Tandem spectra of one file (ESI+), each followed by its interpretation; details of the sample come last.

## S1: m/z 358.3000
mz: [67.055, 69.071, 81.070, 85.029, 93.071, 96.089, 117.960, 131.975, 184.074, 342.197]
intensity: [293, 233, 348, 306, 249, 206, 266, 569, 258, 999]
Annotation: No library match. No formula scored well. By mass alone: 93.071 C7H9+, 85.029 C4H5O2+, 81.070 C6H9+, 69.071 C5H9+, 67.055 C5H7+. Elutes at 354 s.

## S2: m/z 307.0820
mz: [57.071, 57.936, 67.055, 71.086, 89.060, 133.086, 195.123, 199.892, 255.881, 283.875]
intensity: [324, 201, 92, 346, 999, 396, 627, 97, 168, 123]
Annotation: Best ion formula, uncertain: C15H15O7+. This spectrum alone may not be enough to confirm it. Elutes at 356 s.

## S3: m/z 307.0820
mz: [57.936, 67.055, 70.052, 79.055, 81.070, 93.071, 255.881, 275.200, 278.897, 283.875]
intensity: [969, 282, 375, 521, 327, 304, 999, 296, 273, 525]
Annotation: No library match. No formula scored well. By mass alone: 93.071 C7H9+, 81.070 C6H9+, 79.055 C6H7+, 67.055 C5H7+. Elutes at 354 s.

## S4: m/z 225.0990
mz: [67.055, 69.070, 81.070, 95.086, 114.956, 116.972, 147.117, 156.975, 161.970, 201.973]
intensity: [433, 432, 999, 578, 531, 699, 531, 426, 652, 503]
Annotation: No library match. No formula scored well. By mass alone: 95.086 C7H11+, 81.070 C6H9+, 69.070 C5H9+, 67.055 C5H7+. Elutes at 354 s.

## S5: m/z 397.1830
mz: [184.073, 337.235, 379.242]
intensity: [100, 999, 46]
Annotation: Ion formula C18H30NaO8+; adduct and structure open. A better scan would help confirm this. Elutes at 355 s.

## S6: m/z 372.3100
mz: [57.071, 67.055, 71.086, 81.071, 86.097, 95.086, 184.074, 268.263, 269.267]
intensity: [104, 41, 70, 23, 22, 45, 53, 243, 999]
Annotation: Best ion formula, uncertain: C21H42NO4+. A better scan would help confirm this. Elutes at 355 s.

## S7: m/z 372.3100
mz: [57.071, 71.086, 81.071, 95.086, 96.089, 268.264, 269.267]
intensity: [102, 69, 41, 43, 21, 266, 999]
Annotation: Best ion formula, uncertain: C21H42NO4+. A better scan would help confirm this. Elutes at 355 s.

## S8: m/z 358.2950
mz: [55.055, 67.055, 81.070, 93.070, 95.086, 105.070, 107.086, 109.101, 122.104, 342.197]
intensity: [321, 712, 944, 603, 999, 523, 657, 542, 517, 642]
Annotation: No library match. Tentative formulas, best first: C20H40NO4+ (77% of fragment height). Assuming C20H40NO4+: main product ions: 109.101 C8H13+, 107.086 C8H11+, 105.070 C8H9+, 95.086 C7H11+, 93.070 C7H9+, 81.070 C6H9+, 67.055 C5H7+, 55.055 C4H7+. Elutes at 355 s.

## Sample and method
Species: Papio
Instrument: Q Exactive
Preparation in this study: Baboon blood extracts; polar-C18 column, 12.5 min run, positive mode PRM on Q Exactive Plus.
Material: blood
Method: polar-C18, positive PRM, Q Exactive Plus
Title: Massive UTEP BB Pos PRM 04192019
